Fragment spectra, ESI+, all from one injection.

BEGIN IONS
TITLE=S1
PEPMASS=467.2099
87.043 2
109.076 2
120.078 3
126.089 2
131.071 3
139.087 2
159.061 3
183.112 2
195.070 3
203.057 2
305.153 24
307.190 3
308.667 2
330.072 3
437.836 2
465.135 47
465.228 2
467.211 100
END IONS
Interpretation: Ion formula probably C18H36NaO12+. A better scan would help confirm this. tR 2.3 min.

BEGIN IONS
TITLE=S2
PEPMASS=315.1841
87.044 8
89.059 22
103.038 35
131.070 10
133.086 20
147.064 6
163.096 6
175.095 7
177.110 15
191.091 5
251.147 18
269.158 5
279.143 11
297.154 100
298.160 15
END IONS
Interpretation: Likely magnesium adduct ion: MgC15H31O3S+. tR 2.3 min.

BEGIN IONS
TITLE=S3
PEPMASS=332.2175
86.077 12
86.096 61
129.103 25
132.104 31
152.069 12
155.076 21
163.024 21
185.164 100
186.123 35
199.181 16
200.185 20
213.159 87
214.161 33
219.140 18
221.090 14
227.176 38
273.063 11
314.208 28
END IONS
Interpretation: Ion formula probably C15H30N3O5+. tR 2.0 min.
Fragment ions: 314.208 C15H28N3O4+; 227.176 C12H23N2O2+; 213.159 C11H21N2O2+; 199.181 C11H23N2O+; 186.123 C8H16N3O2+; 185.164 C10H21N2O+; 86.096 C5H12N+

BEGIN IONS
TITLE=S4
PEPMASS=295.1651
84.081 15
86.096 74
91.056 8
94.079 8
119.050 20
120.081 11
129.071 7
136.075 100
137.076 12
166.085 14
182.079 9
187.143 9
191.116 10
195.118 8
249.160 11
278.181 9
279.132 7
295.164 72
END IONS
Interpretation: [M+H]+ of C15H22N2O4; a weak lead is H-Tyr-Leu-OH, CC(C)CC(NC(=O)C(N)Cc1ccc(O)cc1)C(=O)O or something close to it. tR 2.3 min.
Fragment ions: 295.164 C15H23N2O4+ precursor; 279.132 C14H19N2O4+; 249.160 C14H21N2O2+; 187.143 C9H19N2O2+; 166.085 C9H12NO2+; 136.075 C8H10NO+; 120.081 C8H10N+; 86.096 C5H12N+; 84.081 C5H10N+
Candidates for C15H22N2O4 [M+H]+, with the chance of each: H-Leu-Tyr-OH, CC(C)CC(N)C(=O)NC(Cc1ccc(O)cc1)C(=O)O (0.07); H-Tyr-Leu-OH, CC(C)CC(NC(=O)C(N)Cc1ccc(O)cc1)C(=O)O (0.04); H-Tyr-Ile-OH, CCC(C)C(NC(=O)C(N)Cc1ccc(O)cc1)C(=O)O (0.03); none of these (0.86)

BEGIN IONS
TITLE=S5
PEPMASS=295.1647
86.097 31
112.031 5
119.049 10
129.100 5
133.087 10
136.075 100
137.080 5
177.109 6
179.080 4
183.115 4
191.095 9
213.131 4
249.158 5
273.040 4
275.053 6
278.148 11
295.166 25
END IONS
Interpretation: [M+H]+ of C15H22N2O4; a weak lead is H-Tyr-Ile-OH, CCC(C)C(NC(=O)C(N)Cc1ccc(O)cc1)C(=O)O or something close to it. tR 2.3 min.
Fragment ions: 295.166 C15H23N2O4+ precursor; 249.158 C14H21N2O2+; 136.075 C8H10NO+; 119.049 C8H7O+; 86.097 C5H12N+

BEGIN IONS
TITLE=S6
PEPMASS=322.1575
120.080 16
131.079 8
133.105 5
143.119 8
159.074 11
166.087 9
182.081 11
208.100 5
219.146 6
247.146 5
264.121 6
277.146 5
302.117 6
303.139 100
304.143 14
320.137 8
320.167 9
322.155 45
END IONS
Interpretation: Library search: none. Candidate ion formulas, none certain: C16H21FN3O3+ 0.83. The first would be C16H20FN3O3 as [M+H]+. Under C16H21FN3O3+: fragments: 182.081 C9H12NO3+, 166.087 C6H13FNO3+, 143.119 C7H15N2O+, 120.080 C8H10N+. tR 2.2 min.

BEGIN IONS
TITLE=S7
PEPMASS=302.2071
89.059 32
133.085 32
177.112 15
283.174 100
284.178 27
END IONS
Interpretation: Likely magnesium adduct ion: MgC16H31O2Na+. tR 2.3 min.

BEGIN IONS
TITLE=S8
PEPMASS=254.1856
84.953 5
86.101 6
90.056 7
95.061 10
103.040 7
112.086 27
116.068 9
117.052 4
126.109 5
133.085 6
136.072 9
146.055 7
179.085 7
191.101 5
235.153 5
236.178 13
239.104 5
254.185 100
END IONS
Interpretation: C13H24N3O2+; most likely C13H23N3O2 as [M+H]+. No structure assigned. tR 2.2 min.

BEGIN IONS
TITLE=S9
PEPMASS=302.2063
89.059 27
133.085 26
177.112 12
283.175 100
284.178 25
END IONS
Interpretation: Likely magnesium adduct ion: MgC16H31O2Na+. tR 2.3 min.

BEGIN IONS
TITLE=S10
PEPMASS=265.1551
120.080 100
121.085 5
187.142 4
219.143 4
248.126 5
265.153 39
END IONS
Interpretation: C14H21N2O3+; most likely C14H20N2O3 as [M+H]+. No structure assigned. A better scan would help confirm this. tR 2.3 min.
Fragment ions: 265.153 C14H21N2O3+ precursor; 248.126 C14H18NO3+; 120.080 C8H10N+
Candidates for C14H20N2O3 [M+H]+, with the chance of each: Phenylalanylvaline, CC(C)C(NC(=O)C(N)Cc1ccccc1)C(=O)O (0.29); none of these (0.71)

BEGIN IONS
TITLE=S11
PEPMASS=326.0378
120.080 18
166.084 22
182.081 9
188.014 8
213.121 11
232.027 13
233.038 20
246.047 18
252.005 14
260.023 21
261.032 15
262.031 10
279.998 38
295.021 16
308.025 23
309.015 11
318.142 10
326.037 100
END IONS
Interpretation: Ion formula probably C11H12N5O3S2+. tR 2.2 min.

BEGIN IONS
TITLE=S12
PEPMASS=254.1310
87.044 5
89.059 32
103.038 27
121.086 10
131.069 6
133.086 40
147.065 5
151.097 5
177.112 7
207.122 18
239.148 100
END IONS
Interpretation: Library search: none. No formula scored well. tR 2.1 min.

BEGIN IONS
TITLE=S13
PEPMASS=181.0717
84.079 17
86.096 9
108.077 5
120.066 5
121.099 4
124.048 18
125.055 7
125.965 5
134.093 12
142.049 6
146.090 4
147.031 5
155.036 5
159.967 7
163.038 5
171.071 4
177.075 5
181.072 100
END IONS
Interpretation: Ion formula probably C7H9N4O2+. A better scan would help confirm this. tR 2.0 min.

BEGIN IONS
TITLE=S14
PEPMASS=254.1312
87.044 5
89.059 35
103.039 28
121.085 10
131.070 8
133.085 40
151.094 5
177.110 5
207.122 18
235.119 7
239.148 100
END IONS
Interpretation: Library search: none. No formula scored well. tR 2.1 min.

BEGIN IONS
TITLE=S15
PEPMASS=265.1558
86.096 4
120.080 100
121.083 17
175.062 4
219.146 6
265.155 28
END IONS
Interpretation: C14H21N2O3+; most likely C14H20N2O3 as [M+H]+. No structure assigned. A better scan would help confirm this. tR 2.3 min.
Fragment ions: 265.155 C14H21N2O3+ precursor; 120.080 C8H10N+; 86.096 C5H12N+
Candidates for C14H20N2O3 [M+H]+, with the chance of each: Phenylalanylvaline, CC(C)C(NC(=O)C(N)Cc1ccccc1)C(=O)O (0.19); none of these (0.81)

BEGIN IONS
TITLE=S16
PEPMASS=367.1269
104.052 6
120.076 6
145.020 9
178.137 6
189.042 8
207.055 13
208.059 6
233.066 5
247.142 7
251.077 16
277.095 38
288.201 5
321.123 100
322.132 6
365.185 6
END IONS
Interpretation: Ion formula probably C20H19N2O5+. A better scan would help confirm this. tR 2.3 min.
Fragment ions: 321.123 C19H17N2O3+; 277.095 C17H13N2O2+; 251.077 C12H13NO5+•; 208.059 C10H10NO4+; 207.055 C13H7N2O+

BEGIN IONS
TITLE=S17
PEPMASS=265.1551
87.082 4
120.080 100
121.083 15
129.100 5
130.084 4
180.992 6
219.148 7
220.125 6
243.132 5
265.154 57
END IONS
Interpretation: C14H21N2O3+; most likely C14H20N2O3 as [M+H]+. No structure assigned. tR 2.3 min.
Fragment ions: 265.154 C14H21N2O3+ precursor; 219.148 C13H19N2O+; 120.080 C8H10N+
Candidates for C14H20N2O3 [M+H]+, with the chance of each: Phenylalanylvaline, CC(C)C(NC(=O)C(N)Cc1ccccc1)C(=O)O (0.32); none of these (0.68)

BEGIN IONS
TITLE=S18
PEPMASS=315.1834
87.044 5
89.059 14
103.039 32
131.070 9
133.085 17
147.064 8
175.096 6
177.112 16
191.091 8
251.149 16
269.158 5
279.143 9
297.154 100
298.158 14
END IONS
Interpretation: Likely magnesium adduct ion: MgC15H31O3S+. tR 2.3 min.

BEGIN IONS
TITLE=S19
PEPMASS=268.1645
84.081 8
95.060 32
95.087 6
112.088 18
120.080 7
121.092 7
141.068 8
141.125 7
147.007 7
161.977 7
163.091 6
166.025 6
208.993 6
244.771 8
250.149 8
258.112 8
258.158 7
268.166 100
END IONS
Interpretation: C13H22N3O3+; most likely C13H21N3O3 as [M+H]+. No structure assigned. tR 2.2 min.

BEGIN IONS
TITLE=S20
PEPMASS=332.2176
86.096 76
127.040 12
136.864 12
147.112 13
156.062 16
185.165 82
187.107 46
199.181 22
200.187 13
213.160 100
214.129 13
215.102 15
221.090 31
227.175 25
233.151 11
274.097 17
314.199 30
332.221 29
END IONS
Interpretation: Ion formula probably C15H30N3O5+. tR 2.1 min.
Fragment ions: 332.221 C15H30N3O5+ precursor; 233.151 C13H19N3O+•; 227.175 C12H23N2O2+; 215.102 C9H15N2O4+; 213.160 C11H21N2O2+; 199.181 C11H23N2O+; 187.107 C8H15N2O3+; 185.165 C10H21N2O+; 147.112 C6H15N2O2+; 86.096 C5H12N+
Candidates for C15H29N3O5 [M+H]+, with the chance of each: Leu-Val-Thr, CC(C)CC(N)C(=O)NC(C(=O)NC(C(=O)O)C(C)O)C(C)C (0.19); Ile-Leu-Ser, CCC(C)C(N)C(=O)NC(CC(C)C)C(=O)NC(CO)C(=O)O (0.06); Leu-Leu-Ser, CC(C)CC(N)C(=O)NC(CC(C)C)C(=O)NC(CO)C(=O)O (0.05); none of these (0.70)

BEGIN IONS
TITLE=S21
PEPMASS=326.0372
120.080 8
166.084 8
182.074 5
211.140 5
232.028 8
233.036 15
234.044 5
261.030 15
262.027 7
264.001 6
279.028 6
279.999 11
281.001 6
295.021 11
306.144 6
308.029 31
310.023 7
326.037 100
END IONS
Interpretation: Ion formula probably C11H12N5O3S2+. A better scan would help confirm this. tR 2.2 min.

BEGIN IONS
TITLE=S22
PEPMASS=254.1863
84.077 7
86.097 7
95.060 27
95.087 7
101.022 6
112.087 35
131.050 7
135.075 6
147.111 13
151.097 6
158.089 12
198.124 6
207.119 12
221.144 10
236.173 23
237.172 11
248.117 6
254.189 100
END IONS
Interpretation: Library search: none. No formula scored well. Losses from the precursor: C4H8 to 198.124. Fragments with one fitting formula: 95.060 C5H7N2+, 86.097 C5H12N+. Commonly read as 86.097 (leucine or isoleucine immonium), though other structures fit. tR 2.2 min.

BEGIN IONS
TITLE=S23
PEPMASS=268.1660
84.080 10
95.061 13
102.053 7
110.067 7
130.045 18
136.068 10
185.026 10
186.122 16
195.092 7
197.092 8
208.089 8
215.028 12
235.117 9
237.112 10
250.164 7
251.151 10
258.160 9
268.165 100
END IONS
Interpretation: Ion formula probably C13H22N3O3+. A better scan would help confirm this. tR 2.3 min.

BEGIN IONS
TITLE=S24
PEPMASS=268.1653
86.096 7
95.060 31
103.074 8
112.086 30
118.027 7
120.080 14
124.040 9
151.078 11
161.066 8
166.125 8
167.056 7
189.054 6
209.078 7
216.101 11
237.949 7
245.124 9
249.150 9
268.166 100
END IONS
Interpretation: Ion formula probably C13H22N3O3+. tR 2.2 min.

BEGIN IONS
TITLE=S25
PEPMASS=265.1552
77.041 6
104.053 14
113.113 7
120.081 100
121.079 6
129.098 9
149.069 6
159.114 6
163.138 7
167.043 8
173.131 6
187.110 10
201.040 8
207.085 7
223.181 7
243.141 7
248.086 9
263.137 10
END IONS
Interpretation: C14H21N2O3+; most likely C14H20N2O3 as [M+H]+. No structure assigned. tR 2.3 min.
Fragment ions: 120.081 C8H10N+
Candidates for C14H20N2O3 [M+H]+, with the chance of each: Phenylalanylvaline, CC(C)C(NC(=O)C(N)Cc1ccccc1)C(=O)O (0.11); none of these (0.89)

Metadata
Species: Homo sapiens
Acquired on: maXis
Preparation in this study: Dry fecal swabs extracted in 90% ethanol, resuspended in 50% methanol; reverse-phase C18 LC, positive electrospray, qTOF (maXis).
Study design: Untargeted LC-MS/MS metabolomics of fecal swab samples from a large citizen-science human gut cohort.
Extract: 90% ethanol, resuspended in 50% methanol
Material: feces
Clinical group: healthy
Dataset: AmericanGut3K dataset
Keywords: Fecal
MassIVE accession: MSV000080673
